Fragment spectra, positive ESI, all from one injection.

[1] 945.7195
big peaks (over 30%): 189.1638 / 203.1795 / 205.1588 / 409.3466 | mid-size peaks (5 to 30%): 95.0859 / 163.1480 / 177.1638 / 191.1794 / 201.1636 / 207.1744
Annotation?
Fragments with one fitting formula: 163.1480 C12H19+, 95.0859 C7H11+. No confident formula. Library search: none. It comes off at 339 s.

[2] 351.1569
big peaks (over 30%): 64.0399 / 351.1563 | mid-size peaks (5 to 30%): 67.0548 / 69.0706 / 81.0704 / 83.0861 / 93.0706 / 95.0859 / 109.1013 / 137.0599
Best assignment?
Fragments with one fitting formula: 109.1013 C8H13+, 95.0859 C7H11+, 93.0706 C7H9+, 83.0861 C6H11+, 81.0704 C6H9+, 69.0706 C5H9+, 67.0548 C5H7+. No confident formula. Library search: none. It comes off at 337 s.

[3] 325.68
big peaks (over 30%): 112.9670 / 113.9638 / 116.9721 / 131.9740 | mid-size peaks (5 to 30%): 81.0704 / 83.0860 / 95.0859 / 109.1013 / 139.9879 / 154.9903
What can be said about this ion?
Fragments with one fitting formula: 109.1013 C8H13+, 95.0859 C7H11+, 83.0860 C6H11+, 81.0704 C6H9+. No confident formula. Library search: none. It comes off at 340 s.

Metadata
Organism or sample type: Euphorbiaceae
Instrument: Q-Exactive Plus
Preparation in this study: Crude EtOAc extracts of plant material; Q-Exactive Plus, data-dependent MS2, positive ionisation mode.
Extract: ethyl acetate
Method: Q-Exactive Plus, ddMS2, positive mode
Setting: New Caledonia
Material: plant crude extract
Study: New Caledonian Euphorbiaceae part1
Tags: euphorbiaceae, new-caledonia
